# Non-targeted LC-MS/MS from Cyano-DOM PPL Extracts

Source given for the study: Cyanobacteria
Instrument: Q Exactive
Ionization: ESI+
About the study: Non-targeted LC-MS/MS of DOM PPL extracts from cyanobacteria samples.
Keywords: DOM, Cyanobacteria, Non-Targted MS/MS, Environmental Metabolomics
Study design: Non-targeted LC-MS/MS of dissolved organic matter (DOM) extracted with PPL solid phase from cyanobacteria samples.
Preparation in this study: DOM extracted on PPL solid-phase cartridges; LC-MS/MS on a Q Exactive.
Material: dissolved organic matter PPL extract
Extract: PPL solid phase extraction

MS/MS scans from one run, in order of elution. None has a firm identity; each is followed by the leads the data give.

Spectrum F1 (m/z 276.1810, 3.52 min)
259.1177,481|241.1071,569|223.1322,54 (C13H19O3+ loss of 2 H2O + NH3)|223.0968,113|213.1123,89 (C11H17O4+ loss of C2H9NO)|201.0755,555|196.1324,47 (C11H18NO2+ loss of C2H8O3)|195.1382,62 (C12H19O2+ loss of CH7NO3)|195.1016,100 (C11H15O3+ loss of C2H11NO2)|183.1012,45 (C10H15O3+ loss of C3H11NO2)|181.0856,90 (C10H13O3+ loss of C3H13NO2)|173.0807,187 (C8H13O4+ loss of C5H13NO)|163.0753,209 (C10H11O2+ loss of C3H15NO3)|155.0702,314|153.0910,129|145.0861,56 (C7H13O3+ loss of C6H13NO2)|141.0543,43 (C7H9O3+ loss of C6H17NO2)|139.0752,999 (C8H11O2+ loss of C5H15NO3)|137.0961,71 (C9H13O+ loss of C4H13NO4)|127.0753,78 (C7H11O2+ loss of C6H15NO3)|123.0804,80 (C8H11O+ loss of C5H15NO4)|123.0442,133 (C7H7O2+ loss of C6H19NO3)|115.0755,677 (C6H11O2+ loss of C7H15NO3)|113.0599,102 (C6H9O2+ loss of C7H17NO3)|111.0807,184 (C7H11O+ loss of C6H15NO4)|101.0600,52 (C5H9O2+ loss of C8H17NO3)|97.0651,172 (C6H9O+ loss of C7H17NO4)|95.0857,47 (C7H11+ loss of C6H15NO5)
Result: C13H26NO5+; most likely C13H22O5 as [M+NH4]+. No structure assigned. Estimated probability 0.88.

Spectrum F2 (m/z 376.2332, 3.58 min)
376.2332,999 (precursor)|341.1601,103|323.1495,135|295.1541,94 (C16H23O5+ loss of C2H11NO2)|201.0760,85 (C9H13O5+ loss of C9H21NO2)|197.0812,109 (C10H13O4+ loss of C8H21NO3)|187.0966,62 (C9H15O4+ loss of C9H19NO3)|183.1012,226 (C10H15O3+ loss of C8H19NO4)|169.0858,608 (C9H13O3+)|157.0864,61 (C8H13O3+)|155.0702,97 (C8H11O3+)|151.0754,66 (C9H11O2+)|141.0908,80 (C8H13O2+)|139.0752,90 (C8H11O2+)|137.0957,66 (C9H13O+)|130.1589,96|127.0752,59 (C7H11O2+)|125.0597,66 (C7H9O2+)|123.0805,230 (C8H11O+)|115.0755,75 (C6H11O2+)|111.0807,67 (C7H11O+)|111.0442,63 (C6H7O2+)|109.0649,197 (C7H9O+)|101.0601,90 (C5H9O2+)|99.0445,131 (C5H7O2+)|97.0652,178 (C6H9O+)|95.0856,69 (C7H11+)|74.0964,451
Result: Best ion formula, uncertain: C18H34NO7+. Estimated probability 0.76.

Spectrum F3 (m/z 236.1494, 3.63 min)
208.0969,80|201.1109,23|195.1007,30|192.1385,76|177.0907,536|177.0544,140|176.1153,29|171.9588,150|157.0858,437 (C8H13O3+ loss of C2H9NO2)|153.9482,140|149.0602,34|147.0806,49 (C10H11O+ loss of H11NO4)|133.0647,36|115.0756,138 (C6H11O2+ loss of C4H11NO3)|109.9589,257|101.0600,55 (C5H9O2+ loss of C5H13NO3)|99.0443,999 (C5H7O2+ loss of C5H15NO3)|97.0650,240 (C6H9O+ loss of C4H13NO4)|95.0855,27|87.0442,475 (C4H7O2+ loss of C6H15NO3)|73.0647,29|69.0698,35|69.0335,41 (C4H5O+ loss of C6H17NO4)|60.0808,87|59.0492,34|58.0652,71|57.0337,46 (C3H5O+ loss of C7H17NO4)|55.0542,23
Result: Best ion formula, uncertain: C10H22NO5+. This spectrum alone may not be enough to confirm it. Estimated probability 0.65.

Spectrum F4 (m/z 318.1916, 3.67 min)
318.1919,378 (precursor)|301.1285,171|283.1543,269 (C15H23O5+ loss of H2O + NH3)|283.1183,213|265.1433,227 (C15H21O4+ loss of 2 H2O + NH3)|265.1081,138|255.1228,152 (C13H19O5+ loss of C2H9NO)|237.1126,175 (C13H17O4+ loss of C2H11NO2)|225.1123,447 (C12H17O4+ loss of C3H11NO2)|179.1066,171|169.0858,504 (C9H13O3+ loss of C6H15NO3)|141.0909,372 (C8H13O2+ loss of C7H15NO4)|139.0753,358 (C8H11O2+ loss of C7H17NO4)|137.0960,158 (C9H13O+ loss of C6H15NO5)|133.0859,382|125.0596,185 (C7H9O2+ loss of C8H19NO4)|123.0804,191 (C8H11O+ loss of C7H17NO5)|115.0756,196 (C6H11O2+)|111.0443,140 (C6H7O2+)|109.0650,269 (C7H9O+)|102.0679,149|101.0601,368 (C5H9O2+)|99.0443,286 (C5H7O2+)|97.0651,333 (C6H9O+)|89.0599,999 (C4H9O2+)|80.0546,196|74.0965,229|73.0284,250 (C3H5O2+)
Result: Best ion formula, uncertain: C15H28NO6+. Estimated probability 0.89.

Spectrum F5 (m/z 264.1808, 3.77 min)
264.1797,436 (precursor)|246.1196,30|241.1046,54|228.9904,29|205.0853,42|187.0749,32|181.9027,164|175.1118,36|169.0857,39|157.0860,704|127.0751,42 (C7H11O2+ loss of C5H15NO3)|115.0754,182 (C6H11O2+ loss of C6H15NO3)|111.0801,29|101.0602,49 (C5H9O2+ loss of C7H17NO3)|99.0805,37|99.0443,999 (C5H7O2+ loss of C7H19NO3)|97.0650,328 (C6H9O+ loss of C6H17NO4)|85.0648,32|83.0494,28|81.0698,36|74.0963,33|73.0645,37|69.0448,58|58.0653,36|57.0337,35|55.0544,34
Result: C12H26NO5+; most likely C12H22O5 as [M+NH4]+. No structure assigned. This scan alone may not settle the call. Estimated probability 0.82.

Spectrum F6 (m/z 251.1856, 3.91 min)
251.1869,37 (precursor)|233.1538,31|233.1180,15|215.1424,12|209.1169,12|205.1586,24|195.1014,22|177.0908,62|175.1328,20|167.1065,12|149.0960,53 (C10H13O+ loss of C2H14O4)|135.1016,10|135.0803,21|123.0806,11|121.1012,16|117.0911,177 (C6H13O2+ loss of C6H14O3)|107.0857,28|99.0806,19|83.0492,160 (C5H7O+ loss of C7H20O4)|59.0493,999 (C3H7O+ loss of C9H20O4)|57.0337,59 (C3H5O+ loss of C9H22O4)
Result: [M+H]+ of C12H26O5; best candidate, uncertain: Tetrapropylene glycol, CC(O)COC(C)COC(C)COC(C)CO. Likely class: Organooxygen compounds. Estimated probability 0.51.
Chance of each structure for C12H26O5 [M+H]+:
Tetrapropylene glycol, CC(O)COC(C)COC(C)COC(C)CO: 0.51
CC(O)COCC(C)OC(C)COCC(C)O: 0.07
1-[2-[2-(2-hydroxypropoxy)propoxy]propoxy]propan-2-ol, CC(O)COCC(C)OCC(C)OCC(C)O: 0.06
3-[3-[3-(3-hydroxypropoxy)propoxy]propoxy]propan-1-ol, OCCCOCCCOCCCOCCCO: 0.04
none of these: 0.32

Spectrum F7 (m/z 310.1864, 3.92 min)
231.1225,15|157.0859,369 (C8H13O3+ loss of C5H15NO4)|141.0910,14|131.0702,76 (C6H11O3+ loss of C7H17NO4)|123.0805,90 (C8H11O+ loss of C5H17NO6)|121.1012,20|115.0755,112 (C6H11O2+ loss of C7H17NO5)|113.0598,83 (C6H9O2+ loss of C7H19NO5)|111.0806,26|101.0600,273 (C5H9O2+)|99.0443,999 (C5H7O2+)|97.0651,278 (C6H9O+)|87.0442,27|85.0648,30|85.0285,16|83.0492,19|79.0544,15|75.0442,21|73.0648,50 (C4H9O+)|71.0491,121 (C4H7O+)|69.0699,22|67.0542,15|61.0285,25|59.0493,189 (C3H7O+)|57.0337,164 (C3H5O+)|55.0545,52 (C4H7+)|53.0389,17|53.0025,17
Result: Best ion formula, uncertain: C13H28NO7+. Estimated probability 0.65.

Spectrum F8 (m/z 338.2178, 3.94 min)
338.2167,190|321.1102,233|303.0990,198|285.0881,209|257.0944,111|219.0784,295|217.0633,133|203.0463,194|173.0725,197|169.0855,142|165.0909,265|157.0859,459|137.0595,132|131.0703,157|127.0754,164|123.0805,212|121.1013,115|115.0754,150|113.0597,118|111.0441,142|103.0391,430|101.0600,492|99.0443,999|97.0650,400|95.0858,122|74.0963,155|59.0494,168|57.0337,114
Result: Low-mass fragments fit 121.1013 C9H13+, 103.0391 C4H7O3+, 95.0858 C7H11+, 74.0963 C4H12N+, 59.0494 C3H7O+, 57.0337 C3H5O+. Formula candidates: C15H32NO7+ 0.28.

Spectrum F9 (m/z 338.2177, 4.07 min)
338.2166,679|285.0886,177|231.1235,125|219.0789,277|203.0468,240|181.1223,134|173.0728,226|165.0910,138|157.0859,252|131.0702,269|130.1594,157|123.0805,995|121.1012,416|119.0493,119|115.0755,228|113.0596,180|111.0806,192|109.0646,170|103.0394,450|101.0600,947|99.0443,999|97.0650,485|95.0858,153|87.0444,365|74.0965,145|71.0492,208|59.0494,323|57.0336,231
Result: Low-mass fragments fit 130.1594 C8H20N+, 121.1012 C9H13+, 103.0394 C4H7O3+, 95.0858 C7H11+, 87.0444 C4H7O2+, 74.0965 C4H12N+, 59.0494 C3H7O+, 57.0336 C3H5O+. Formula candidates: C15H32NO7+ 0.47.

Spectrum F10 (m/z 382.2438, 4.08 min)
382.2451,103 (precursor)|203.0464,143|169.0860,95 (C9H13O3+)|157.0861,116 (C8H13O3+)|139.0755,67 (C8H11O2+)|130.1590,146|125.0600,43 (C7H9O2+)|123.0806,95 (C8H11O+)|115.0755,118 (C6H11O2+)|113.0600,200 (C6H9O2+)|111.0807,90 (C7H11O+)|111.0444,48 (C6H7O2+)|109.0649,73 (C7H9O+)|103.0392,43 (C4H7O3+)|101.0600,335 (C5H9O2+)|99.0807,54 (C6H11O+)|99.0443,999 (C5H7O2+)|97.0651,448 (C6H9O+)|95.0855,37|87.0442,295 (C4H7O2+)|83.0494,59 (C5H7O+)|75.0441,53 (C3H7O2+)|74.0964,139|73.0648,59 (C4H9O+)|71.0491,156 (C4H7O+)|59.0493,61 (C3H7O+)|57.0337,133 (C3H5O+)|55.0544,74 (C4H7+)
Result: C17H36NO8+; most likely C17H32O8 as [M+NH4]+. No structure assigned. Estimated probability 0.83.

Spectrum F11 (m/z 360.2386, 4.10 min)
325.2018,287 (C18H29O5+ loss of H2O + NH3)|325.1644,191|307.1900,772 (C18H27O4+ loss of 2 H2O + NH3)|289.1797,526 (C18H25O3+ loss of H9NO3)|271.1694,136 (C18H23O2+ loss of H11NO4)|267.1588,388 (C15H23O4+ loss of C3H11NO2)|261.1852,164 (C17H25O2+ loss of CH9NO4)|251.1279,887|249.1487,625 (C15H21O3+ loss of C3H13NO3)|233.1175,473|231.1382,210 (C15H19O2+ loss of C3H15NO4)|211.0965,231|209.1173,237|205.1223,276|193.0858,239 (C11H13O3+ loss of C7H21NO3)|191.1067,162 (C12H15O2+ loss of C6H19NO4)|187.1115,237 (C13H15O+ loss of C5H19NO5)|181.1222,253 (C11H17O2+ loss of C7H17NO4)|169.0860,226 (C9H13O3+ loss of C9H21NO3)|165.0911,363 (C10H13O2+ loss of C8H21NO4)|147.0804,329 (C10H11O+)|139.0751,137 (C8H11O2+)|130.1591,999|125.0598,244 (C7H9O2+)|123.0804,196 (C8H11O+)|121.1012,145 (C9H13+)|119.0857,169 (C9H11+)|74.0965,637
Result: Best ion formula, uncertain: C18H34NO6+. Estimated probability 0.81.

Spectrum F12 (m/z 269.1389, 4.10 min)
269.1373,372 (precursor)|251.1276,252 (C14H19O4+ loss of H2O)|233.1171,115 (C14H17O3+ loss of 2 H2O)|223.1332,97 (C13H19O3+ loss of CH2O2)|209.1170,85 (C12H17O3+ loss of C2H4O2)|205.1223,130 (C13H17O2+ loss of CH2O2 + H2O)|191.1063,83 (C12H15O2+ loss of C2H6O3)|187.1114,110 (C13H15O+ loss of CH6O4)|169.0859,321 (C9H13O3+ loss of C5H8O2)|167.1066,72 (C10H15O2+ loss of C4H6O3)|167.0703,101 (C9H11O3+ loss of C5H10O2)|165.0910,999 (C10H13O2+ loss of C4H8O3)|163.1116,108 (C11H15O+ loss of C3H6O4)|155.0704,157 (C8H11O3+ loss of C6H10O2)|149.0964,63 (C10H13O+ loss of C4H8O4)|147.0805,65 (C10H11O+ loss of C4H10O4)|139.0752,65 (C8H11O2+ loss of C6H10O3)|125.0598,249 (C7H9O2+ loss of C7H12O3)|123.0805,473 (C8H11O+ loss of C6H10O4)|121.1012,160 (C9H13+ loss of C5H8O5)|113.0599,88 (C6H9O2+ loss of C8H12O3)|111.0443,122 (C6H7O2+ loss of C8H14O3)|109.0650,221 (C7H9O+ loss of C7H12O4)|107.0859,63 (C8H11+ loss of C6H10O5)|101.0602,113 (C5H9O2+ loss of C9H12O3)|97.0651,91 (C6H9O+ loss of C8H12O4)|95.0857,64 (C7H11+ loss of C7H10O5)|85.0285,134 (C4H5O2+ loss of C10H16O3)
Result: Composition C14H21O5+; not identified further. This scan alone may not settle the call. Estimated probability 0.96.

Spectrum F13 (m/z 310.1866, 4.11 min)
251.1069,36|185.0809,33|174.1122,133 (C8H16NO3+ loss of C5H12O4)|157.0859,305 (C8H13O3+ loss of C5H15NO4)|137.0596,999 (C8H9O2+ loss of C5H19NO5)|131.0703,27|123.0805,132 (C8H11O+ loss of C5H17NO6)|121.1012,57 (C9H13+ loss of C4H15NO7)|115.0758,50 (C6H11O2+ loss of C7H17NO5)|113.0600,46 (C6H9O2+ loss of C7H19NO5)|112.0759,40|111.0807,20|109.0649,32|101.0601,152 (C5H9O2+)|99.0443,297 (C5H7O2+)|97.0651,106 (C6H9O+)|95.0859,20|87.0444,63 (C4H7O2+)|85.0648,23|83.0493,24|74.0964,61|73.0284,62 (C3H5O2+)|71.0491,56 (C4H7O+)|69.0698,24|67.0541,21|59.0493,66 (C3H7O+)|57.0338,57 (C3H5O+)|55.0544,26
Result: C13H28NO7+; most likely C13H24O7 as [M+NH4]+. No structure assigned. Estimated probability 0.86.

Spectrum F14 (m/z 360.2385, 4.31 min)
343.2122,152 (C18H31O6+ loss of NH3)|325.2007,915 (C18H29O5+ loss of H2O + NH3)|307.1901,903 (C18H27O4+ loss of 2 H2O + NH3)|289.1796,355 (C18H25O3+ loss of H9NO3)|271.1690,251 (C18H23O2+ loss of H11NO4)|267.1591,532 (C15H23O4+ loss of C3H11NO2)|261.1848,254 (C17H25O2+ loss of CH9NO4)|251.1279,999|249.1485,296 (C15H21O3+ loss of C3H13NO3)|243.1743,176 (C17H23O+ loss of CH11NO5)|233.1174,410|221.1536,278|207.1377,197|205.1222,538|203.1429,198|187.1115,171 (C13H15O+ loss of C5H19NO5)|179.1067,204 (C11H15O2+ loss of C7H19NO4)|169.0859,146 (C9H13O3+ loss of C9H21NO3)|165.0910,169 (C10H13O2+ loss of C8H21NO4)|153.0911,136 (C9H13O2+)|139.0752,179 (C8H11O2+)|135.0805,125 (C9H11O+)|123.0806,161 (C8H11O+)|113.0599,131 (C6H9O2+)|107.0858,178 (C8H11+)|97.0652,164 (C6H9O+)|83.0856,131 (C6H11+)|74.0964,837
Result: Composition C18H34NO6+; not identified further. Estimated probability 0.99.

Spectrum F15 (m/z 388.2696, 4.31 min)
388.2710,434 (precursor)|353.1595,149|343.2111,149 (C18H31O6+ loss of C2H7N)|325.2007,394 (C18H29O5+ loss of C2H9NO)|307.1908,234 (C18H27O4+ loss of C2H11NO2)|289.1801,172 (C18H25O3+ loss of C2H13NO3)|285.1693,119 (C15H25O5+ loss of C5H13NO)|267.1591,135|251.1287,148|225.1115,129|209.1173,97 (C12H17O3+ loss of C8H21NO3)|185.0809,100 (C9H13O4+)|183.1013,166 (C10H15O3+)|179.1070,113 (C11H15O2+)|169.0859,564 (C9H13O3+)|167.1064,123 (C10H15O2+)|165.0905,133 (C10H13O2+)|139.0754,155 (C8H11O2+)|133.0858,126|130.1590,285|123.0805,237 (C8H11O+)|113.0598,141 (C6H9O2+)|111.0806,137 (C7H11O+)|111.0442,183 (C6H7O2+)|109.0649,310 (C7H9O+)|97.0651,191 (C6H9O+)|89.0599,161 (C4H9O2+)|74.0965,999
Result: Best ion formula, uncertain: C20H38NO6+. This scan alone may not settle the call. Estimated probability 0.78.

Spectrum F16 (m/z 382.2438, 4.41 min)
382.2417,93 (precursor)|347.2044,150 (C17H31O7+ loss of H2O + NH3)|171.1020,96 (C9H15O3+)|169.0863,69 (C9H13O3+)|157.0858,233 (C8H13O3+)|137.0598,71 (C8H9O2+)|130.1591,105|123.0807,142 (C8H11O+)|121.1013,67 (C9H13+)|115.0756,139 (C6H11O2+)|113.0601,197 (C6H9O2+)|111.0803,149 (C7H11O+)|111.0444,75 (C6H7O2+)|109.0652,87 (C7H9O+)|101.0600,285 (C5H9O2+)|99.0807,142 (C6H11O+)|99.0443,999 (C5H7O2+)|97.0652,401 (C6H9O+)|89.0602,227 (C4H9O2+)|87.0443,233 (C4H7O2+)|83.0491,129 (C5H7O+)|74.0965,348|73.0647,66 (C4H9O+)|71.0491,119 (C4H7O+)|69.0699,74 (C5H9+)|59.0492,99 (C3H7O+)|57.0336,128 (C3H5O+)|55.0545,66 (C4H7+)
Result: Best ion formula, uncertain: C17H36NO8+. Estimated probability 0.84.

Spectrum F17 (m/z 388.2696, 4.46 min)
388.2717,90 (precursor)|343.2118,237 (C18H31O6+ loss of C2H7N)|325.2010,254 (C18H29O5+ loss of C2H9NO)|307.1895,100 (C18H27O4+ loss of C2H11NO2)|289.1805,50 (C18H25O3+ loss of C2H13NO3)|285.1696,119 (C15H25O5+ loss of C5H13NO)|269.1385,52|267.1591,106|263.1639,51|251.1279,106|249.1489,58|227.1276,89 (C12H19O4+ loss of C8H19NO2)|211.0965,144 (C11H15O4+ loss of C9H23NO2)|205.1225,52 (C13H17O2+ loss of C7H21NO4)|193.0857,82 (C11H13O3+ loss of C9H25NO3)|179.1063,47 (C11H15O2+)|169.0860,125 (C9H13O3+)|165.0910,87 (C10H13O2+)|137.1324,51 (C10H17+)|130.1589,144|125.0595,49 (C7H9O2+)|123.0803,65 (C8H11O+)|115.0755,60 (C6H11O2+)|113.0597,49 (C6H9O2+)|109.0650,50 (C7H9O+)|99.0443,48 (C5H7O2+)|97.0652,73 (C6H9O+)|74.0965,999
Result: Best ion formula, uncertain: C20H38NO6+. This spectrum alone may not be enough to confirm it. Estimated probability 0.55.

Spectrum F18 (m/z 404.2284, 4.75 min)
404.2267,22 (precursor)|387.2010,20|369.1929,24|169.0859,75 (C9H13O3+)|165.0912,19|141.0909,21|139.0755,34|137.0958,21|130.1590,999|127.0754,35|125.0597,43 (C7H9O2+)|123.0804,66 (C8H11O+)|121.1012,23|121.0651,32|115.0756,90 (C6H11O2+)|113.0599,63 (C6H9O2+)|111.0806,41 (C7H11O+)|111.0444,31|109.0651,50 (C7H9O+)|106.0736,31|105.0702,57 (C8H9+)|101.0600,40 (C5H9O2+)|99.0806,24|99.0445,36|97.0651,112 (C6H9O+)|95.0856,32|93.0699,19|74.0964,158
Result: Best ion formula, uncertain: C19H34NO8+. Estimated probability 0.76.

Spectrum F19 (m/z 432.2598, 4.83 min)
227.1278,148 (C12H19O4+)|213.1120,84 (C11H17O4+)|209.1175,143 (C12H17O3+)|195.1020,94 (C11H15O3+)|169.0859,441 (C9H13O3+)|153.0911,184 (C9H13O2+)|153.0554,91 (C8H9O3+)|139.0752,147 (C8H11O2+)|137.0960,120 (C9H13O+)|130.1590,304|125.0961,97 (C8H13O+)|125.0597,146 (C7H9O2+)|123.0804,344 (C8H11O+)|121.1014,111 (C9H13+)|115.0755,214 (C6H11O2+)|113.0599,289 (C6H9O2+)|111.0807,236 (C7H11O+)|111.0443,122 (C6H7O2+)|109.1012,114 (C8H13+)|109.0650,207 (C7H9O+)|107.0857,103 (C8H11+)|101.0601,122 (C5H9O2+)|99.0444,206 (C5H7O2+)|97.0651,412 (C6H9O+)|95.0858,110 (C7H11+)|93.0702,82 (C7H9+)|89.0598,114 (C4H9O2+)|74.0965,999
Result: Best ion formula, uncertain: C21H38NO8+. Estimated probability 0.89.
